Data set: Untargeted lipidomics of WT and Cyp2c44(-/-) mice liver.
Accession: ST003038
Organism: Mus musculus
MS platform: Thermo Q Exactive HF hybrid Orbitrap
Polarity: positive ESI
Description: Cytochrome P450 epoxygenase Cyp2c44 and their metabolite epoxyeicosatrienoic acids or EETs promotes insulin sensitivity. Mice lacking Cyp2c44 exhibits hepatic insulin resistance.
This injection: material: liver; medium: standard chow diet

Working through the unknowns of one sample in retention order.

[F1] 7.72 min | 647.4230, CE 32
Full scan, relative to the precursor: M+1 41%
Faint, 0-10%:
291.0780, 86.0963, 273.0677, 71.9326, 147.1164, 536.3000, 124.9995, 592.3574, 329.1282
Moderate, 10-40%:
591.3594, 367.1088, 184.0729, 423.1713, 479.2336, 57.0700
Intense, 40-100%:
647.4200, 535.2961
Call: Mass differences fit C4H8 to 591.3594. Fragments with one fitting formula: 86.0963 C5H12N+, 57.0700 C4H9+. No confident formula. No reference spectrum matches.

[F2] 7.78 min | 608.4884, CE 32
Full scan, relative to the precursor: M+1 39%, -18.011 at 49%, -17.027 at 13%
Moderate, 10-40%:
573.4434, 111.1166 [C8H15+], 107.0854 [C8H11+], 121.1010, 57.0700 [C4H9+], 299.2007 [C20H27O2+], 55.0543 [C4H7+], 135.0803 [C9H11O+], 83.0490 [C5H7O+], 93.0697 [C7H9+], 67.0540 [C5H7+], 137.0957 [C9H13O+], 317.2111 [C20H29O3+], 123.0799, 590.4650, 217.1590 [C15H21O+], 133.1011 [C10H13+], 119.0851 [C9H11+], 97.1013 [C7H13+]
Intense, 40-100%:
165.1271 [C11H17O+], 95.0490 [C6H7O+], 109.1010 [C8H13+], 95.0854 [C7H11+], 69.0698 [C5H9+], 81.0698 [C6H9+], 83.0855 [C6H11+], 123.1166, 109.0646 [C7H9O+]
Call: Tentative composition C36H66NO6+.

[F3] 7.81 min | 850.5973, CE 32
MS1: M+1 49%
Faint, 0-10%:
60.0808
Moderate, 10-40%:
832.5862 [C48H83NO8P+ (H2O lost)], 86.0963 [C5H12N+], 850.5919 [precursor], 124.9995 [C2H6O4P+]
Intense, 40-100%:
184.0729 [C5H15NO4P+]
Call: Probably PC 40:6;O, C48H84NO9P, as [M+H]+.

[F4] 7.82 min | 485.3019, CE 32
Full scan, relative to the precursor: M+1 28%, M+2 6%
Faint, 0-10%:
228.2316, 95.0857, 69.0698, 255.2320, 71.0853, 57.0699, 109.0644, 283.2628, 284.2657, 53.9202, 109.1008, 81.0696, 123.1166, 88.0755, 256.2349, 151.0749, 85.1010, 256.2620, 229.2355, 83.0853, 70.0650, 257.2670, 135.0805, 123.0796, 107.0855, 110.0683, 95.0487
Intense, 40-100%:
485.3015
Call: Fragments with one fitting formula: 135.0805 C9H11O+, 109.1008 C8H13+, 107.0855 C8H11+, 95.0857 C7H11+, 88.0755 C4H10NO+, 85.1010 C6H13+, 83.0853 C6H11+, 81.0696 C6H9+, 71.0853 C5H11+, 70.0650 C4H8N+, 69.0698 C5H9+, 57.0699 C4H9+. Possible markers: 70.0650 (proline immonium). Tentative formulas, best first: C28H41N2O5+ (81% of fragment height). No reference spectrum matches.

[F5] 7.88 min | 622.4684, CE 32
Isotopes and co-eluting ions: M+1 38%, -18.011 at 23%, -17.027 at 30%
Moderate, 10-40%:
151.0751 [C9H11O2+], 69.0697 [C5H9+], 107.0853 [C8H11+], 165.1269 [C11H17O+], 93.0698 [C7H9+], 57.0700 [C4H9+], 67.0542 [C5H7+], 587.4291 [C36H59O6+ (H2O + NH3 lost)], 85.0648 [C5H9O+], 105.0696 [C8H9+], 151.1112 [C10H15O+], 123.0802, 111.1167 [C8H15+], 331.1901 [C20H27O4+], 79.0542 [C6H7+], 91.0543 [C7H7+]
Intense, 40-100%:
95.0491 [C6H7O+], 123.1166, 83.0854 [C6H11+], 55.0543 [C4H7+], 95.0854 [C7H11+], 81.0698 [C6H9+], 109.0646 [C7H9O+], 109.1010 [C8H13+], 99.0439 [C5H7O2+], 622.4709 [precursor], 121.1010, 181.1220 [C11H17O2+]
Call: Tentative composition C36H64NO7+.

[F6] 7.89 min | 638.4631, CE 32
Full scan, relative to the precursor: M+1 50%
Moderate, 10-40%:
638.4657 [precursor], 57.0700 [C4H9+], 109.0648 [C7H9O+], 69.0697 [C5H9+], 107.0855 [C8H11+], 125.0596 [C7H9O2+], 71.0854 [C5H11+], 67.0541 [C5H7+], 83.0855 [C6H11+], 121.1010, 167.1426 [C11H19O+], 239.2374 [C16H31O+], 105.0699 [C8H9+], 99.0439 [C5H7O2+], 93.0697 [C7H9+], 135.0803 [C9H11O+], 55.0544 [C4H7+], 621.4335 [C36H61O8+ (NH3 lost)], 165.1266 [C11H17O+], 123.0803, 85.0644 [C5H9O+], 111.0441 [C6H7O2+]
Intense, 40-100%:
123.1165, 95.0490 [C6H7O+], 95.0854 [C7H11+], 109.1010 [C8H13+], 83.0490 [C5H7O+], 81.0699 [C6H9+]
Call: Ion C36H64NO8+, likely [M+NH4]+ of C36H60O8; structure open.

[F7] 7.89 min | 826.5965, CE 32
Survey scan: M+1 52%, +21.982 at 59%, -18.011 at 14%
Faint, 0-10%:
826.5885 [precursor], 60.0809, 185.0764
Moderate, 10-40%:
86.0963 [C5H12N+], 808.5855 [C46H83NO8P+ (H2O lost)], 124.9996 [C2H6O4P+]
Intense, 40-100%:
184.0729 [C5H15NO4P+]
Call: Ion C46H85NO9P+, likely [M+H]+ of C46H84NO9P; structure open. Class: Glycerophospholipids.

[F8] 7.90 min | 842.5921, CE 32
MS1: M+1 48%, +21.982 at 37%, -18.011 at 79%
Faint, 0-10%:
824.5814 [C46H83NO9P+ (H2O lost)], 60.0808 [C3H10N+]
Moderate, 10-40%:
842.5916 [precursor], 86.0963 [C5H12N+], 124.9995 [C2H6O4P+]
Intense, 40-100%:
184.0728 [C5H15NO4P+]
Call: Tentatively the lipid PC 38:4;O2 (C46H84NO10P, [M+H]+).

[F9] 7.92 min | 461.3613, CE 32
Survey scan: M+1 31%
Faint, 0-10%:
99.1167 [C7H15+], 83.0855 [C6H11+], 321.2054 [C19H29O4+ (C10H20 lost)], 141.1635, 461.3560
Moderate, 10-40%:
167.0336 [C8H7O4+], 307.1903 [C18H27O4+ (C11H22 lost)]
Intense, 40-100%:
149.0231 [C8H5O3+], 85.1011 [C6H13+], 71.0854 [C5H11+], 57.0700 [C4H9+]
Call: Tentatively CC(C)CCCCCCCCOC(=O)c1ccccc1C(=O)OCCCCCCCC(C)C or a related isomer (C29H48O4, [M+H]+). Class: Benzene and substituted derivatives.
Candidates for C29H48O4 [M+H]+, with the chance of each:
- 0.08 CC(C)CCCCCCCCOC(=O)c1ccccc1C(=O)OCCCCCCCC(C)C
- 0.08 1-O-decyl 2-O-undecyl benzene-1,2-dicarboxylate, CCCCCCCCCCCOC(=O)c1ccccc1C(=O)OCCCCCCCCCC
- 0.05 CC(C)CCCCCCCCCCOC(=O)c1ccccc1C(=O)OCCCCCC(C)C
- 0.04 1-O-decyl 2-O-(9-methyldecyl) benzene-1,2-dicarboxylate, CCCCCCCCCCOC(=O)c1ccccc1C(=O)OCCCCCCCCC(C)C
- 0.03 2-O-(8-methylnonyl) 1-O-undecyl benzene-1,2-dicarboxylate, CCCCCCCCCCCOC(=O)c1ccccc1C(=O)OCCCCCCCC(C)C
- 0.72 other

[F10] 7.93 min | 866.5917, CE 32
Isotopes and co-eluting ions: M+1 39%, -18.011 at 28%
Faint, 0-10%:
185.0763, 60.0808 [C3H10N+], 848.5803, 104.1068
Moderate, 10-40%:
866.5936 [precursor], 86.0962 [C5H12N+], 124.9995 [C2H6O4P+]
Intense, 40-100%:
184.0728 [C5H15NO4P+]
Call: Tentatively the lipid PC 40:6;O2 (C48H84NO10P, [M+H]+).

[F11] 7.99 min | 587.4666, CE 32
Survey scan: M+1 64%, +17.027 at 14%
Moderate, 10-40%:
133.0645 [C9H9O+], 299.2004 [C20H27O2+], 123.1165, 95.0854 [C7H11+], 105.0698 [C8H9+], 289.2153 [C19H29O2+], 107.0854 [C8H11+], 569.4258, 135.1165 [C10H15+], 331.1895 [C20H27O4+], 121.1010, 457.3809 [C34H49+ (C3H14O5 lost)], 109.1008 [C8H13+], 288.2074 [C19H28O2+•], 81.0699 [C6H9+], 163.1111 [C11H15O+], 135.0801 [C9H11O+], 57.0700 [C4H9+], 95.0490 [C6H7O+], 93.0698 [C7H9+], 109.0646 [C7H9O+], 71.0854 [C5H11+], 85.0648 [C5H9O+], 191.1424 [C13H19O+], 273.1844 [C18H25O2+], 313.1785 [C20H25O3+]
Intense, 40-100%:
587.4655 [precursor], 195.1374 [C12H19O2+]
Call: Tentative composition C37H63O5+.

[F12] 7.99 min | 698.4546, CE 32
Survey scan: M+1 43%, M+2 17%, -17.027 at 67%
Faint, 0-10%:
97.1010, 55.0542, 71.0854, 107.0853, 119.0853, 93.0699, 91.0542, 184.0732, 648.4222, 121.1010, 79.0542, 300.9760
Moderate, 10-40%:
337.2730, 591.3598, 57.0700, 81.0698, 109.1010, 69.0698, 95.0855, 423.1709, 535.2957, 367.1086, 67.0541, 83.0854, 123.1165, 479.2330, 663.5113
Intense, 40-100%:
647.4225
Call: Fragments with one fitting formula: 119.0853 C9H11+, 109.1010 C8H13+, 107.0853 C8H11+, 97.1010 C7H13+, 95.0855 C7H11+, 93.0699 C7H9+, 91.0542 C7H7+, 83.0854 C6H11+, 81.0698 C6H9+, 79.0542 C6H7+, 71.0854 C5H11+, 69.0698 C5H9+, 67.0541 C5H7+, 57.0700 C4H9+, 55.0542 C4H7+. No confident formula. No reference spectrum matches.

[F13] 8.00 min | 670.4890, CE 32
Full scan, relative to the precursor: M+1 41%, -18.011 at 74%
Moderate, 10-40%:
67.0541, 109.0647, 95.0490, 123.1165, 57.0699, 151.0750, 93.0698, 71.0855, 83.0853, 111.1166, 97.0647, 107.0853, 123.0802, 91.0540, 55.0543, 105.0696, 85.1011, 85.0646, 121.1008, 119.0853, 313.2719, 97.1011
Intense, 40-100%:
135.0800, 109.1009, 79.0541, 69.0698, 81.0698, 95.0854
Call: Tentative formulas, best first: C37H68NO9+ (100% of fragment height). If C37H68NO9+: peaks explained: 313.2719 C19H37O3+, 151.0750 C9H11O2+, 135.0800 C9H11O+, 119.0853 C9H11+, 111.1166 C8H15+, 109.1009 C8H13+, 109.0647 C7H9O+, 107.0853 C8H11+, 105.0696 C8H9+, 97.1011 C7H13+, 97.0647 C6H9O+, 95.0854 C7H11+, 95.0490 C6H7O+, 93.0698 C7H9+, 91.0540 C7H7+, 85.1011 C6H13+, 85.0646 C5H9O+, 83.0853 C6H11+, 81.0698 C6H9+, 79.0541 C6H7+, 71.0855 C5H11+, 69.0698 C5H9+, 67.0541 C5H7+, 57.0699 C4H9+, 55.0543 C4H7+. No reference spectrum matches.

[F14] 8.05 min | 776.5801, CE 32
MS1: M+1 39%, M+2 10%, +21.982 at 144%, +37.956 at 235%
Faint, 0-10%:
60.0809 [C3H10N+], 185.0763
Moderate, 10-40%:
776.5795 [precursor], 86.0963 [C5H12N+], 124.9996 [C2H6O4P+]
Intense, 40-100%:
184.0729 [C5H15NO4P+]
Call: Ion C42H83NO9P+, likely [M+H]+ of C42H82NO9P; structure open.

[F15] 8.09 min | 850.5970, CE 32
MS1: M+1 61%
Faint, 0-10%:
832.5859 [C48H83NO8P+ (H2O lost)], 625.5108, 60.0808 [C3H10N+]
Moderate, 10-40%:
850.5963 [precursor], 86.0963 [C5H12N+], 124.9995 [C2H6O4P+]
Intense, 40-100%:
184.0729 [C5H15NO4P+]
Call: Tentatively the lipid PC 40:6;O (C48H84NO9P, [M+H]+).

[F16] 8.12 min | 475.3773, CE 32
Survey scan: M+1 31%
Faint, 0-10%:
83.0854 [C6H11+], 321.2055 [C19H29O4+ (C11H22 lost)], 307.1904 [C18H27O4+ (C12H24 lost)], 141.1629 [C10H21+], 475.3757 [precursor], 113.1322
Moderate, 10-40%:
99.1167 [C7H15+], 167.0335 [C8H7O4+]
Intense, 40-100%:
85.1010 [C6H13+], 149.0231 [C8H5O3+], 57.0700 [C4H9+], 71.0854 [C5H11+]
Call: Ion C30H51O4+, likely [M+H]+ of C30H50O4; structure open. Class: Benzene and substituted derivatives.
Candidates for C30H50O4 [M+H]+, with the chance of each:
- 0.15 bis(9-methyldecyl) benzene-1,2-dicarboxylate, CC(C)CCCCCCCCOC(=O)c1ccccc1C(=O)OCCCCCCCCC(C)C
- 0.07 Diundecyl phthalate, CCCCCCCCCCCOC(=O)c1ccccc1C(=O)OCCCCCCCCCCC
- 0.05 bis(3,7,7-trimethyloctyl) benzene-1,2-dicarboxylate, CC(CCCC(C)(C)C)CCOC(=O)c1ccccc1C(=O)OCCC(C)CCCC(C)(C)C
- 0.73 other

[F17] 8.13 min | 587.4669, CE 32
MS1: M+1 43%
Faint, 0-10%:
125.0958 [C8H13O+], 133.0646 [C9H9O+], 313.2159 [C21H29O2+], 81.0698 [C6H9+], 121.1009, 555.4383 [C36H59O4+ (CH4O lost)], 93.0698 [C7H9+], 105.0697 [C8H9+], 109.1013 [C8H13+], 149.0962 [C10H13O+], 69.0697 [C5H9+], 109.0645 [C7H9O+], 57.0700 [C4H9+], 95.0488 [C6H7O+], 71.0853 [C5H11+]
Moderate, 10-40%:
299.2002 [C20H27O2+], 135.0800 [C9H11O+], 289.2155 [C19H29O2+], 288.2080 [C19H28O2+•], 123.1165, 191.1425 [C13H19O+], 135.1163 [C10H15+], 273.1844 [C18H25O2+], 95.0854 [C7H11+], 163.1114 [C11H15O+], 107.0855 [C8H11+]
Intense, 40-100%:
587.4659 [precursor], 195.1375 [C12H19O2+]
Call: Tentative composition C37H63O5+.

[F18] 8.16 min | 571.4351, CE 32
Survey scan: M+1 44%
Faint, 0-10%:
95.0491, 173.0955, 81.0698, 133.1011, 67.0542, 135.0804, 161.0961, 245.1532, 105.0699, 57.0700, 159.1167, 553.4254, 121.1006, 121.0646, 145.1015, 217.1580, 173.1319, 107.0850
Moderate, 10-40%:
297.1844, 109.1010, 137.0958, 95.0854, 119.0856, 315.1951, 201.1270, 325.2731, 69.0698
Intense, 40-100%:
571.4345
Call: Mass differences fit H2O to 553.4254. Tentative formulas, best first: C36H59O5+ (100% of fragment height). If C36H59O5+: fragment formulas: 553.4254 C36H57O4+, 325.2731 C20H37O3+, 315.1951 C20H27O3+, 297.1844 C20H25O2+, 245.1532 C16H21O2+, 217.1580 C15H21O+, 201.1270 C14H17O+, 173.1319 C13H17+, 173.0955 C12H13O+, 161.0961 C11H13O+, 159.1167 C12H15+, 145.1015 C11H13+, 137.0958 C9H13O+, 135.0804 C9H11O+, 133.1011 C10H13+, 121.0646 C8H9O+, 119.0856 C9H11+, 109.1010 C8H13+, 107.0850 C8H11+, 105.0699 C8H9+, 95.0854 C7H11+, 95.0491 C6H7O+, 81.0698 C6H9+, 69.0698 C5H9+, 67.0542 C5H7+, 57.0700 C4H9+. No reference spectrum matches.

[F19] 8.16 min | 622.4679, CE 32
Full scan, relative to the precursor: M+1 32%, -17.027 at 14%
Moderate, 10-40%:
67.0542 [C5H7+], 83.0490 [C5H7O+], 57.0700 [C4H9+], 93.0697 [C7H9+], 91.0540 [C7H7+], 83.0853 [C6H11+], 55.0544 [C4H7+], 107.0854 [C8H11+], 79.0541 [C6H7+], 121.1009, 105.0696 [C8H9+], 69.0697 [C5H9+], 123.0804, 85.0647 [C5H9O+], 71.0855 [C5H11+], 184.0728 [C9H12O4+•], 135.0803 [C9H11O+], 119.0855 [C9H11+], 573.4518, 111.0441 [C6H7O2+], 300.9900, 137.0952 [C9H13O+]
Intense, 40-100%:
95.0490 [C6H7O+], 123.1165, 81.0698 [C6H9+], 95.0854 [C7H11+], 109.1010 [C8H13+], 109.0646 [C7H9O+]
Call: Tentative composition C36H64NO7+.
